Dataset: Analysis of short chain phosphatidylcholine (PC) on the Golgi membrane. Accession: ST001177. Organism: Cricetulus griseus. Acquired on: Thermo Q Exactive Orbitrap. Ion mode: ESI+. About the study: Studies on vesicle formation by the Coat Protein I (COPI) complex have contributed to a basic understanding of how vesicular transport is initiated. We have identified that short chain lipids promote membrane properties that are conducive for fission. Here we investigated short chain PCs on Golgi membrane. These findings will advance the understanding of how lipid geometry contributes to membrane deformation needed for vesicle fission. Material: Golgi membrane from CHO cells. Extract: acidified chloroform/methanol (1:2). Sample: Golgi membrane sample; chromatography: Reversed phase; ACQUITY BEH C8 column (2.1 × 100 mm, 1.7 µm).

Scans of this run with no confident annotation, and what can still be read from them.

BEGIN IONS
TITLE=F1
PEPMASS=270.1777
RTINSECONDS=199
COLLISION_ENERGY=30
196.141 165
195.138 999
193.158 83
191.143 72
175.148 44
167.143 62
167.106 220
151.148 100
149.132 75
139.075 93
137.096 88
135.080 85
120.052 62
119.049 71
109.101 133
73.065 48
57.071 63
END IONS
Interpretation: Likely formula C15H24O4 ([M+H]+, ion C15H25O4+). What was isolated is the M+1 isotope of that ion. Estimated probability 0.74.

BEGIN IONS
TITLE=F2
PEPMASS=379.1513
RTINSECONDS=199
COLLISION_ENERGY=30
379.151 785 precursor
321.028 360
125.096 273 C8H13O+
123.117 796
123.080 195 C8H11O+
122.109 215
119.049 999 C8H7O+
115.075 97 C6H11O2+
115.039 225 C5H7O3+
107.086 102 C8H11+
86.061 270
85.065 194 C5H9O+
84.045 644
83.050 405 C5H7O+
69.071 111 C5H9+
57.034 176 C3H5O+
56.050 192
55.055 244 C4H7+
END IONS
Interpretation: Best ion formula, uncertain: C21H24NaO5+. Estimated probability 0.68.
Structure candidates for C21H24O5 [M+Na]+, most likely first: Gingerenone A, COc1cc(CCC=CC(=O)CCc2ccc(O)c(OC)c2)ccc1O: 0.26 | something else: 0.74

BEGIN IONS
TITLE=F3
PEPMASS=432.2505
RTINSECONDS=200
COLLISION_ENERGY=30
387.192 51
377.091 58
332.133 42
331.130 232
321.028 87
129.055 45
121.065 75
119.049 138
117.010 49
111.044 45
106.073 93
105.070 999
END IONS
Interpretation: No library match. Formula: undetermined. By mass alone: 121.065 C8H9O+, 105.070 C8H9+. The spectrum may be mixed.

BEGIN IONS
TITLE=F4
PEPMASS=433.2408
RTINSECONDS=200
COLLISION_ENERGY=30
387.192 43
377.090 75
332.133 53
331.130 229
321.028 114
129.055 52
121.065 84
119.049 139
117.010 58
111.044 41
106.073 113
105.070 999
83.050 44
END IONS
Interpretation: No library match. Formula: undetermined. By mass alone: 129.055 C6H9O3+, 121.065 C8H9O+, 105.070 C8H9+. The spectrum may be mixed.

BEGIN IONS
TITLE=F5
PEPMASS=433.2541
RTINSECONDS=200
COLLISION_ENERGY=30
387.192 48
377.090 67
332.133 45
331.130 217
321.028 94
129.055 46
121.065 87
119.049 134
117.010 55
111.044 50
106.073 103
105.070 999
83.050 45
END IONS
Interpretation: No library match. Formula: undetermined. By mass alone: 121.065 C8H9O+, 111.044 C6H7O2+, 105.070 C8H9+. The spectrum may be mixed.

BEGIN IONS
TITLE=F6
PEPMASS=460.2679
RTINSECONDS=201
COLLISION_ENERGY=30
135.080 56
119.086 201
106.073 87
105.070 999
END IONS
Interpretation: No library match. Formula: undetermined. By mass alone: 135.080 C9H11O+, 119.086 C9H11+, 105.070 C8H9+. The spectrum may be mixed.

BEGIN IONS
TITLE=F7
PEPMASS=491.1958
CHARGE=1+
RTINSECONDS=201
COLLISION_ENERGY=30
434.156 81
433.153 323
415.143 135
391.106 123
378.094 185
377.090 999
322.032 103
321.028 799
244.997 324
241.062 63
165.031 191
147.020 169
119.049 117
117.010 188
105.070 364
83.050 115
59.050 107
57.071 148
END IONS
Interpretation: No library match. Formula: undetermined. By mass alone: 105.070 C8H9+, 83.050 C5H7O+.

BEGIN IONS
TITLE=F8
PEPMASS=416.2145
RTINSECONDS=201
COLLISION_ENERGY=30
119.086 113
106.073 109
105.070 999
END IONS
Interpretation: Likely formula C24H30O6 ([M+H]+, ion C24H31O6+). What was isolated is the M+1 isotope of that ion. Estimated probability 0.71. The spectrum may be mixed.
